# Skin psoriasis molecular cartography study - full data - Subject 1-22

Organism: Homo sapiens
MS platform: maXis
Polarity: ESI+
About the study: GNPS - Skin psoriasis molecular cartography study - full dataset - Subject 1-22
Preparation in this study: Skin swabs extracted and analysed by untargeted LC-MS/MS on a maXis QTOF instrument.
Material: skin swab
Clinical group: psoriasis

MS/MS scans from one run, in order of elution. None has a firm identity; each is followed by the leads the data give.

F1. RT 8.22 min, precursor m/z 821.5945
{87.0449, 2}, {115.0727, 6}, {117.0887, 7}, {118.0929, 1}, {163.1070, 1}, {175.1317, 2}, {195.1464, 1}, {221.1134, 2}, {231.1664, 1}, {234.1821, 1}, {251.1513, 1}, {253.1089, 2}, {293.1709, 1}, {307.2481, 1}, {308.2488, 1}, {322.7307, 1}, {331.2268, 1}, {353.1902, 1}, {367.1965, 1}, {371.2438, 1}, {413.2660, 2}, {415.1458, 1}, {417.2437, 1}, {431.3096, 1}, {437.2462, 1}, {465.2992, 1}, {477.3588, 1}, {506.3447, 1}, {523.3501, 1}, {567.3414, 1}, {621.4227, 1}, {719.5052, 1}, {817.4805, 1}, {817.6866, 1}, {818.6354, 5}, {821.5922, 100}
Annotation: By mass alone: 163.1070 C6H15N2O3+, 87.0449 C4H7O2+. No formula scored well. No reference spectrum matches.

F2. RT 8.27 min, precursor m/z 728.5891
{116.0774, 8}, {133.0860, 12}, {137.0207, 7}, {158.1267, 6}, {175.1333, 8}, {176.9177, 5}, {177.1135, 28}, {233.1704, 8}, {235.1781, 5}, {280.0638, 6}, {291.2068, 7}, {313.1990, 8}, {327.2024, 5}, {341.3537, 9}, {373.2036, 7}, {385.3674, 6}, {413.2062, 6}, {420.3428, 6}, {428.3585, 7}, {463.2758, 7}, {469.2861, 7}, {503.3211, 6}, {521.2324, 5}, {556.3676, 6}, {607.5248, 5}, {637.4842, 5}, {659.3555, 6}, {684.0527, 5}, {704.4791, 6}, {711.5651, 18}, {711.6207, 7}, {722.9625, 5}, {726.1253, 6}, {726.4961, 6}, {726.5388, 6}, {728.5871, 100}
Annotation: Ion formula probably C38H82NO11+.

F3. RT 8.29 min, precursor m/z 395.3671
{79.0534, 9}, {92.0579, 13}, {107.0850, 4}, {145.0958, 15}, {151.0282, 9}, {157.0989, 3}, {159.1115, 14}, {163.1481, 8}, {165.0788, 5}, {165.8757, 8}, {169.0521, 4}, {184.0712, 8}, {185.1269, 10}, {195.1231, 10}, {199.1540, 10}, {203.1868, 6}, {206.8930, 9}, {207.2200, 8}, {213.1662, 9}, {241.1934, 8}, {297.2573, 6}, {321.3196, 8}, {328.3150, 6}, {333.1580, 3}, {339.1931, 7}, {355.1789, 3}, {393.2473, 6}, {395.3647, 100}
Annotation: By mass alone: 163.1481 C12H19+, 145.0958 C6H13N2O2+, 107.0850 C8H11+. No formula scored well. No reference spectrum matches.

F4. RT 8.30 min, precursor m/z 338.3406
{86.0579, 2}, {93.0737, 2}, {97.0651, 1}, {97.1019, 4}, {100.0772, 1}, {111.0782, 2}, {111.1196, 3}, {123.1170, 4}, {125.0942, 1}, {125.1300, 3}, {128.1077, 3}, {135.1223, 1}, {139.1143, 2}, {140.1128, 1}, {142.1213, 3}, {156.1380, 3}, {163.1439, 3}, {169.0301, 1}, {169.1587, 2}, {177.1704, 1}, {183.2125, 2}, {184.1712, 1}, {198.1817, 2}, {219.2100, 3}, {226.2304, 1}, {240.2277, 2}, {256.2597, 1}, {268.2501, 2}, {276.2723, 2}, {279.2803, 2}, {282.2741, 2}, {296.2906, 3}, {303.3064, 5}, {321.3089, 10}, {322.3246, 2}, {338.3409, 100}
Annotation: Composition C22H44NO+; not identified further.

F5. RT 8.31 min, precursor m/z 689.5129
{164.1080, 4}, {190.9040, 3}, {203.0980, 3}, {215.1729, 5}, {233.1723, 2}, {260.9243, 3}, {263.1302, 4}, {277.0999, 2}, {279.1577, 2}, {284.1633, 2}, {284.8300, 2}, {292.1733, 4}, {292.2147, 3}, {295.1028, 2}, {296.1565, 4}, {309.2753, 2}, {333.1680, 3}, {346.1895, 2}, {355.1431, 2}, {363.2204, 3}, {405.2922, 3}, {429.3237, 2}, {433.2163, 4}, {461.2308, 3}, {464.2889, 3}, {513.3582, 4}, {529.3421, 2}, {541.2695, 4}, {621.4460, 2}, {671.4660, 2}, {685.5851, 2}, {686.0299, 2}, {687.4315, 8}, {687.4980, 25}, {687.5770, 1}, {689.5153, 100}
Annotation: Ion formula probably C36H74NaO10+. This ion alone may not settle the call.

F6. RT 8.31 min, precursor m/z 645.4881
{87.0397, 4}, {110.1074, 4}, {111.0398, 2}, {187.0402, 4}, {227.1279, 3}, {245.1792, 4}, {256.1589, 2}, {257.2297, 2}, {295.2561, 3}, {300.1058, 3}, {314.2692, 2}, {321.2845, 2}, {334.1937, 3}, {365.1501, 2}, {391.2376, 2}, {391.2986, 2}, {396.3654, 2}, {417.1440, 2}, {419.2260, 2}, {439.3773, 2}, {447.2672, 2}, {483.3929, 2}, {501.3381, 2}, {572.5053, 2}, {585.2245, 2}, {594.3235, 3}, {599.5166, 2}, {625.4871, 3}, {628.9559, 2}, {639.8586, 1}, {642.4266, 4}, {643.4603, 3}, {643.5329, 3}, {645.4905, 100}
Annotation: Ion formula probably C34H70NaO9+. This ion alone may not settle the call.

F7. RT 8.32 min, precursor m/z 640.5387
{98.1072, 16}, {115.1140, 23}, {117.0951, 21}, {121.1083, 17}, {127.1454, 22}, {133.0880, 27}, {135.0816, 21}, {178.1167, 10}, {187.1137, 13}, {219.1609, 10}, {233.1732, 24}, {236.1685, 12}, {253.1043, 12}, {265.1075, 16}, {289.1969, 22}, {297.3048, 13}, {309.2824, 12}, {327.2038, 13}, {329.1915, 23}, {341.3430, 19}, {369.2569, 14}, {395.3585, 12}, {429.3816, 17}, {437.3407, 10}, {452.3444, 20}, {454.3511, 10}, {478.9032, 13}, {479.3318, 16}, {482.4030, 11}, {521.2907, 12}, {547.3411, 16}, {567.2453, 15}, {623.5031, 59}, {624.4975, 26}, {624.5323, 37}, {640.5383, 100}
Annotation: Ion formula probably C34H74NO9+. A better scan would help confirm this.

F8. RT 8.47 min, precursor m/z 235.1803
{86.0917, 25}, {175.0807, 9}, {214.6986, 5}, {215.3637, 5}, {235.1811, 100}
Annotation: Ion formula probably C14H23N2O+. A better scan would help confirm this.

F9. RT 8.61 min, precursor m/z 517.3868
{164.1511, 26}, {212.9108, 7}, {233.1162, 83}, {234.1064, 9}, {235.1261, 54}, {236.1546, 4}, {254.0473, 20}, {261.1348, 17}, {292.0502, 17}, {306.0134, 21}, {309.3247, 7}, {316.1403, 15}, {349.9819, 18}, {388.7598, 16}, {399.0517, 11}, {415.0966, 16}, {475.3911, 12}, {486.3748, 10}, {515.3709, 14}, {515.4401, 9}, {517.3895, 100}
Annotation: Composition C30H54NaO5+; not identified further. A better scan would help confirm this. Much of the strong signal is not assigned to this ion.

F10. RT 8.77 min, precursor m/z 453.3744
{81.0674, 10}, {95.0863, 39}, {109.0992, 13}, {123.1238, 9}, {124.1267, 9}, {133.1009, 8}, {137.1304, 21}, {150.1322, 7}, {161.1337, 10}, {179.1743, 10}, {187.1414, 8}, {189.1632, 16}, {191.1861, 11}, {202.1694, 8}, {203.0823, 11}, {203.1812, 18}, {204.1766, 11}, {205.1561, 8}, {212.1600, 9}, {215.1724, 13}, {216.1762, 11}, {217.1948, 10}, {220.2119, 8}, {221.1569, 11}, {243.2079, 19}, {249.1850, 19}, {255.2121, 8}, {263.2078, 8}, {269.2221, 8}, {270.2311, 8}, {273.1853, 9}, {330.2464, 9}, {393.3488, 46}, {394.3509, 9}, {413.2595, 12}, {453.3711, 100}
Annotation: Ion formula probably C31H49O2+.

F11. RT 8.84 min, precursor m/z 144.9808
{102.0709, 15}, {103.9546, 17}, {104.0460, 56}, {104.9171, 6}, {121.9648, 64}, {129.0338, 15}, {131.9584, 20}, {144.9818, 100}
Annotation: Ion formula probably C2H7ClO3P+. A better scan would help confirm this. Much of the strong signal is not assigned to this ion.

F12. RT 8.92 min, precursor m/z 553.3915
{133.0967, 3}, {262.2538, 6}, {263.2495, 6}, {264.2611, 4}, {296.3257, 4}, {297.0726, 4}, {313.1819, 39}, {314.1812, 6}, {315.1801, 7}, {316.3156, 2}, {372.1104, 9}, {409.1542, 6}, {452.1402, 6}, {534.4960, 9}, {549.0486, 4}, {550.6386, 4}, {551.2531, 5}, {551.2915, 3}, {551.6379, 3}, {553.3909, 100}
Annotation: Composition C30H58NaO5S+; not identified further. This ion alone may not settle the call.

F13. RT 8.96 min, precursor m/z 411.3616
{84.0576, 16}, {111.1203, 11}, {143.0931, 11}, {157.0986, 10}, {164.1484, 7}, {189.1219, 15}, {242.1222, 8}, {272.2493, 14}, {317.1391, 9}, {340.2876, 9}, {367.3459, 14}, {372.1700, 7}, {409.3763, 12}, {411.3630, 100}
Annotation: Ion formula probably C29H47O+. A better scan would help confirm this.

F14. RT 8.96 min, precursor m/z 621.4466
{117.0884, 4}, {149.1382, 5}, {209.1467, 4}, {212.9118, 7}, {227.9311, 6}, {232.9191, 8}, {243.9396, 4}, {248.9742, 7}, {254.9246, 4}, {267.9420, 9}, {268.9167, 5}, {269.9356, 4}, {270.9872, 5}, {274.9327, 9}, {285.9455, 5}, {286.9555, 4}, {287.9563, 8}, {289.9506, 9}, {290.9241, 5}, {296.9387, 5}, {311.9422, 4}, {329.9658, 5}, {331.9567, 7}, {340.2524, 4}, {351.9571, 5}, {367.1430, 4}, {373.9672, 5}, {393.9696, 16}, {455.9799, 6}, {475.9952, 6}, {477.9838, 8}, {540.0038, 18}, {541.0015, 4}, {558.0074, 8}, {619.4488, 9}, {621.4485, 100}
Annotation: Ion formula probably C38H62NaO5+. This ion alone may not settle the call.

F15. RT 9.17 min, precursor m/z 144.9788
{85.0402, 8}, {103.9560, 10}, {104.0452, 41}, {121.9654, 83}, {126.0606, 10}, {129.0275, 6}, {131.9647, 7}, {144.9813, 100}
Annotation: Reads as inorganic or metal-containing ion. Estimated probability 0.80.

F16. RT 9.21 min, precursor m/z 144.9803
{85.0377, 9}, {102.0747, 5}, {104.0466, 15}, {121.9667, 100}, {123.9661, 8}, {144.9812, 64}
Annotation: Ion formula probably C2H7ClO3P+. A better scan would help confirm this. Much of the strong signal is not assigned to this ion.
